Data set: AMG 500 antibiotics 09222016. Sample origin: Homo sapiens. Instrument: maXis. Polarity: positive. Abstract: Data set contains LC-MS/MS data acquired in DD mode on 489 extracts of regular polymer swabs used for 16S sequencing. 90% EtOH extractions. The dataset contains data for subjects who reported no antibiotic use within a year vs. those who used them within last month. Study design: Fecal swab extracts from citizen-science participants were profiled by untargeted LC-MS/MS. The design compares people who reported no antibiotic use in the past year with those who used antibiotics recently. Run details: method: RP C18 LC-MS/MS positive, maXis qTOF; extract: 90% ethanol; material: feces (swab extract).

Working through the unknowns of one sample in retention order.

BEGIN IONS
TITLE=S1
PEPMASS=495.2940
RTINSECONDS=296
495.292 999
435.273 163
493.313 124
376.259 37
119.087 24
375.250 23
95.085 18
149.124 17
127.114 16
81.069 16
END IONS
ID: Best ion formula, uncertain: C25H44NaO8+. A better scan would help confirm this.
Annotated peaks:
- 81.069 C6H9+
- 95.085 C7H11+
- 375.250 C21H36NaO4+
- 435.273 C23H40NaO6+
- 495.292 C25H44NaO8+ precursor

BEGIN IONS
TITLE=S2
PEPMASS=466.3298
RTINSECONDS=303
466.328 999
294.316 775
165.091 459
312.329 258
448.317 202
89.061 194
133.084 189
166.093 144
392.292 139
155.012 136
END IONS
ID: C23H49NO6P+; most likely C23H48NO6P as [M+H]+. No structure assigned. Likely class: Glycerophospholipids.
Annotated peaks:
- 165.091 C10H13O2+
- 294.316 C20H40N+
- 392.292 C20H43NO4P+
- 448.317 C23H47NO5P+
- 466.328 C23H49NO6P+ precursor

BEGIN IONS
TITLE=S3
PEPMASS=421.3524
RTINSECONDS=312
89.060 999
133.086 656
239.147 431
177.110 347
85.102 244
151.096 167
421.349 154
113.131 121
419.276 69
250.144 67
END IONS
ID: C23H49O6+; most likely C23H48O6 as [M+H]+. No structure assigned. A better scan would help confirm this.
Annotated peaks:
- 85.102 C6H13+
- 151.096 C6H15O4+
- 421.349 C23H49O6+ precursor
Structure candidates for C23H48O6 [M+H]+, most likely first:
- 0.31 2-[2-[2-[2-(2-tridecoxyethoxy)ethoxy]ethoxy]ethoxy]ethanol, CCCCCCCCCCCCCOCCOCCOCCOCCOCCO
- 0.03 CCCCCCCC(CCCCC)OCCOCCOCCOCCOCCO
- 0.66 not listed

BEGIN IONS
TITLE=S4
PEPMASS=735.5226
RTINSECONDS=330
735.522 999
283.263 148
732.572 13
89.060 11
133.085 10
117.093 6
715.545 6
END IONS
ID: C37H76NaO12+; most likely C37H76O12 as [M+Na]+. No structure assigned. Likely class: Organooxygen compounds. Another ion of the same compound would help confirm this.
Annotated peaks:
- 89.060 C4H9O2+
- 283.263 C18H35O2+
- 735.522 C37H76NaO12+ precursor

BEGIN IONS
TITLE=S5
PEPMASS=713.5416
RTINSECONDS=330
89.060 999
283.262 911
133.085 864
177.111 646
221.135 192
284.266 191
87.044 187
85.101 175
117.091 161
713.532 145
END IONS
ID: C37H77O12+; most likely C37H76O12 as [M+H]+. No structure assigned.
Annotated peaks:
- 85.101 C6H13+
- 87.044 C4H7O2+
- 89.060 C4H9O2+
- 117.091 C6H13O2+
- 133.085 C6H13O3+
- 177.111 C8H17O4+
- 283.262 C18H35O2+
Structure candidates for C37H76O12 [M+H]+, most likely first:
- 0.43 CCCCCCCCCCCCCCCOCCOCCOCCOCCOCCOCCOCCOCCOCCOCCOCCO
- 0.57 not listed

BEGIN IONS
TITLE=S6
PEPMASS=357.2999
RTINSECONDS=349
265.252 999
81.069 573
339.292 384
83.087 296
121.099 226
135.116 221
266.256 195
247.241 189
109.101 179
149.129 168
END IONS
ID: C21H41O4+; most likely C21H40O4 as [M+H]+. No structure assigned.
Annotated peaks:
- 81.069 C6H9+
- 109.101 C8H13+
- 135.116 C10H15+
- 247.241 C18H31+
- 265.252 C18H33O+

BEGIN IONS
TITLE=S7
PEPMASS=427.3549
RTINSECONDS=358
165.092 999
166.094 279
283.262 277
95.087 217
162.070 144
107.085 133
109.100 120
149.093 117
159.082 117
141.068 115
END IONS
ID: Ion formula C29H47O2+; adduct and structure open. A better scan would help confirm this.

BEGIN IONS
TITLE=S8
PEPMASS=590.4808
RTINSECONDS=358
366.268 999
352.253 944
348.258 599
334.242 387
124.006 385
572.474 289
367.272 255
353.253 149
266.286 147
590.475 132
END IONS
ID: C33H68NO5S+; most likely C33H67NO5S as [M+H]+. No structure assigned. Likely class: Fatty Acyls.
Annotated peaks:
- 124.006 C2H6NO3S+
- 266.286 C18H36N+
- 334.242 C17H36NO3S+
- 348.258 C18H38NO3S+
- 352.253 C17H38NO4S+
- 366.268 C18H40NO4S+
- 572.474 C33H66NO4S+
- 590.475 C33H68NO5S+ precursor
Structure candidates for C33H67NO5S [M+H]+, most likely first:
- 0.18 2-(hexadecanoylamino)-3-hydroxyheptadecane-1-sulfonic acid, CCCCCCCCCCCCCCCC(=O)NC(CS(=O)(=O)O)C(O)CCCCCCCCCCCCCC
- 0.82 not listed

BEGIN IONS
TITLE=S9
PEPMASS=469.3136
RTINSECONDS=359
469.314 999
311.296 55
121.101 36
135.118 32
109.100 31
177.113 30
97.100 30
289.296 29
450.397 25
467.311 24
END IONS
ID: By mass alone: 121.101 C9H13+, 109.100 C8H13+, 97.100 C7H13+.

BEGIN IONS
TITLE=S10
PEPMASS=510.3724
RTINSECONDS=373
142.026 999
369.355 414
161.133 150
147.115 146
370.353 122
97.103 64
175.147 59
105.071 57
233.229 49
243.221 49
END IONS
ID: [M+H]+ of C29H52NO4P; probably CC(C)CCCC(C)C1CCC2C3CC=C4CC(OP(=O)(O)OCCN)CCC4(C)C3CCC12C or a near isomer. Likely class: Steroids and steroid derivatives.
Annotated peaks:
- 142.026 C2H9NO4P+
- 161.133 C12H17+
- 175.147 C13H19+
Structure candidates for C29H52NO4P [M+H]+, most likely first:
- 0.36 CC(C)CCCC(C)C1CCC2C3CC=C4CC(OP(=O)(O)OCCN)CCC4(C)C3CCC12C
- 0.64 not listed

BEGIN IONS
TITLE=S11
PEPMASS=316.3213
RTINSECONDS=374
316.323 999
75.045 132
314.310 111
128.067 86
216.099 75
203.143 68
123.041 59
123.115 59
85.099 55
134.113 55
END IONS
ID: Best ion formula, uncertain: C19H42NO2+.

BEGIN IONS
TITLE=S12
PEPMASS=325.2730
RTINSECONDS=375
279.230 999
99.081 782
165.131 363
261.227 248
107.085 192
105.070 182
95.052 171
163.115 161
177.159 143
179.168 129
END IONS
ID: C20H37O3+; most likely C20H36O3 as [M+H]+. No structure assigned.

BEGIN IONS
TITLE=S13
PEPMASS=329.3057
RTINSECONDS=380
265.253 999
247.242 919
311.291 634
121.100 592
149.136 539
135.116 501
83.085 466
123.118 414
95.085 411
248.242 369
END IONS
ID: Ion formula C20H41O3+; adduct and structure open. Another ion of the same compound would help confirm this.

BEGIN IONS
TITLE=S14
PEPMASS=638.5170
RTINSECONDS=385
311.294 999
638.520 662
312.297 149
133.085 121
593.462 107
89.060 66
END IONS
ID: [M+NH4]+ of C34H68O9; probably CCCCCCCCCCCCCCCCCC(=O)OCCOCCOCCOCCOCCOCCOCCOCC or a near isomer. Likely class: Fatty Acyls.
Annotated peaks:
- 311.294 C20H39O2+
- 593.462 C32H65O9+
- 638.520 C34H72NO9+ precursor
Structure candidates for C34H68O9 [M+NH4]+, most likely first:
- 0.73 CCCCCCCCCCCCCCCCCC(=O)OCCOCCOCCOCCOCCOCCOCCOCC
- 0.27 not listed

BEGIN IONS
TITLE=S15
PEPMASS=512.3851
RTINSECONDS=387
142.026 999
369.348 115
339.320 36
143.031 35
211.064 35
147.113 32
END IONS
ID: Best ion formula, uncertain: C29H55NO4P+.
Annotated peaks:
- 142.026 C2H9NO4P+
Structure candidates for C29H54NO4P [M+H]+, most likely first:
- 0.12 CC(C)CCCC(C)C1CCC2C3CCC4CC(NCCOP(=O)(O)O)CCC4(C)C3CCC12C (in silico)
- 0.04 CC(C)CCCC(C)C1CCC2C3CCC4CC(OP(=O)(O)OCCN)CCC4(C)C3CCC12C (in silico)
- 0.84 not listed

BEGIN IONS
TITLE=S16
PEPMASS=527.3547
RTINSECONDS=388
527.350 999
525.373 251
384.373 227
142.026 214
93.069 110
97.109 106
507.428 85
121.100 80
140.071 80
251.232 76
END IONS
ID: By mass alone: 140.071 C7H10NO2+.

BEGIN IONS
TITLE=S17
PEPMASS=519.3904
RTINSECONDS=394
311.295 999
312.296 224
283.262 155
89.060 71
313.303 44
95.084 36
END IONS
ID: Best ion formula, uncertain: C28H55O8+. Another ion of the same compound would help confirm this.
Annotated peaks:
- 283.262 C18H35O2+
- 311.295 C20H39O2+

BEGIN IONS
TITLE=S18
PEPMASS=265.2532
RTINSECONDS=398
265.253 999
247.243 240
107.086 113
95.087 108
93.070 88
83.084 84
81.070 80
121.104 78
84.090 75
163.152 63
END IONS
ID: Ion formula C18H33O+; adduct and structure open.

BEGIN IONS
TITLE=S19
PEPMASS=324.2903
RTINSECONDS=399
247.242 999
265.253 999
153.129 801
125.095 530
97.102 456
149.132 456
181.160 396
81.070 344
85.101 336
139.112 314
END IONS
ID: Best ion formula, uncertain: C20H38NO2+.

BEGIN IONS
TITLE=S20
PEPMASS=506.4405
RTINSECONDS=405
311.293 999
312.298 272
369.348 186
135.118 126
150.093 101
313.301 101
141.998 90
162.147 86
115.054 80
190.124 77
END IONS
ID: By mass alone: 115.054 C9H7+.

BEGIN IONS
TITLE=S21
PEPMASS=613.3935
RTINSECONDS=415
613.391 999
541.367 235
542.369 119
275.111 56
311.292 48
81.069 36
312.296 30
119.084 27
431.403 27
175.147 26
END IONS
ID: By mass alone: 81.069 C6H9+.

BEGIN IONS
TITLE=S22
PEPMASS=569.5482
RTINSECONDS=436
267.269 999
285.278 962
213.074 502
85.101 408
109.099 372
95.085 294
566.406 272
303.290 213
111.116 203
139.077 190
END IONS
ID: Best ion formula, uncertain: C36H73O4+.
Annotated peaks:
- 85.101 C6H13+
- 95.085 C7H11+
- 111.116 C8H15+
- 267.269 C18H35O+
- 285.278 C18H37O2+
- 303.290 C18H39O3+

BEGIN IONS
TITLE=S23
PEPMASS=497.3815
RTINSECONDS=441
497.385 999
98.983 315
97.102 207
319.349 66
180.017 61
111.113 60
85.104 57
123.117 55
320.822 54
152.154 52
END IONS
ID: By mass alone: 123.117 C9H15+, 97.102 C7H13+.

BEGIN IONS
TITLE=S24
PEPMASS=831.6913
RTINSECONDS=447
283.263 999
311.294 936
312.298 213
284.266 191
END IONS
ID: Best ion formula, uncertain: C48H95O10+. Another ion of the same compound would help confirm this.
Annotated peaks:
- 283.263 C18H35O2+
- 311.294 C20H39O2+

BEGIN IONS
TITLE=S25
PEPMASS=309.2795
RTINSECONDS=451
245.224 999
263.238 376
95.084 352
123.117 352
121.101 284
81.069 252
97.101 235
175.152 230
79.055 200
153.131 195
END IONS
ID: Ion formula C20H37O2+; adduct and structure open. A better scan would help confirm this. Some main peaks are unassigned, so the spectrum may be mixed.

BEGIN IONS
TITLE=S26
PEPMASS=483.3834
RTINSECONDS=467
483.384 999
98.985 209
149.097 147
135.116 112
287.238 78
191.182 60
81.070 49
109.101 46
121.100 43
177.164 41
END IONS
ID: Best ion formula, uncertain: C32H51O3+.

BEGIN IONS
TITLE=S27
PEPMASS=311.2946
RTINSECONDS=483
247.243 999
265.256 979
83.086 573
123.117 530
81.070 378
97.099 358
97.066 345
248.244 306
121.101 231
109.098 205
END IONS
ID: Best ion formula, uncertain: C20H39O2+. A better scan would help confirm this.

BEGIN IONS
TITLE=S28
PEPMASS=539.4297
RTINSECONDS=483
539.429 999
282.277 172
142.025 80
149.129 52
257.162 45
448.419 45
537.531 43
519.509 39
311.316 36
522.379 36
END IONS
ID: Unassigned.

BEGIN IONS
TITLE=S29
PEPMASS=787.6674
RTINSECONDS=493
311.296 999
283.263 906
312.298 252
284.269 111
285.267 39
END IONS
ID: Tentatively CCCCCCCCCCCCCCCCCC(=O)OCCOCCOCCOCCOCCOCCOC(=O)CCCCCCCCCCCCCCC or a related isomer (C46H90O9, [M+H]+).
Annotated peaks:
- 283.263 C18H35O2+
- 311.296 C20H39O2+
Structure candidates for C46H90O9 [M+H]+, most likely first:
- 0.65 CCCCCCCCCCCCCCCCCC(=O)OCCOCCOCCOCCOCCOCCOC(=O)CCCCCCCCCCCCCCC
- 0.35 not listed

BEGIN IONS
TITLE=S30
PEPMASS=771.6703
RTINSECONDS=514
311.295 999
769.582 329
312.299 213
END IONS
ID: Tentatively CCCCCCCCCCCCCCCCCC(=O)OCCOCCOCCOCCOCCOC(=O)CCCCCCCCCCCCCCCCC or a related isomer (C46H90O8, [M+H]+).
Annotated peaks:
- 311.295 C20H39O2+
Structure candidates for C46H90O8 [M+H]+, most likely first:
- 0.56 CCCCCCCCCCCCCCCCCC(=O)OCCOCCOCCOCCOCCOC(=O)CCCCCCCCCCCCCCCCC
- 0.44 not listed

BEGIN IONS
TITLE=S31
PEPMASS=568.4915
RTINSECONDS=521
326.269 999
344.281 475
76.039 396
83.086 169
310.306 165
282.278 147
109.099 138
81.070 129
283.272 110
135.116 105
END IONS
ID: Best ion formula, uncertain: C34H66NO5+.
Annotated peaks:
- 76.039 C2H6NO2+
- 81.070 C6H9+
- 83.086 C6H11+
- 282.278 C18H36NO+
- 326.269 C19H36NO3+
- 344.281 C19H38NO4+

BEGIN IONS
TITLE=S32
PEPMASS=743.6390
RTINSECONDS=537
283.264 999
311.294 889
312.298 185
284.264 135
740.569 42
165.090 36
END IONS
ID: Best ion formula, uncertain: C44H87O8+.
Annotated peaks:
- 283.264 C18H35O2+
- 311.294 C20H39O2+
Structure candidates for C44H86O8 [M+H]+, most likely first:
- 0.45 CCCCCCCCCCCCCCCCCC(=O)OCCOCCOCCOCCOCCOC(=O)CCCCCCCCCCCCCCC
- 0.55 not listed

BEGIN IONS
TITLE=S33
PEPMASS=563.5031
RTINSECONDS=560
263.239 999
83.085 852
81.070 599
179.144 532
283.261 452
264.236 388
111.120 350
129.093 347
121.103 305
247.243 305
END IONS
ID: Best ion formula, uncertain: C36H67O4+. Some main peaks are unassigned, so the spectrum may be mixed.

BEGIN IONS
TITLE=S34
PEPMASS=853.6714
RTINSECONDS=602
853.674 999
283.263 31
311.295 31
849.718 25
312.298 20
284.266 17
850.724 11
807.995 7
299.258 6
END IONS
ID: Best ion formula, uncertain: C48H94NaO10+. Another ion of the same compound would help confirm this.
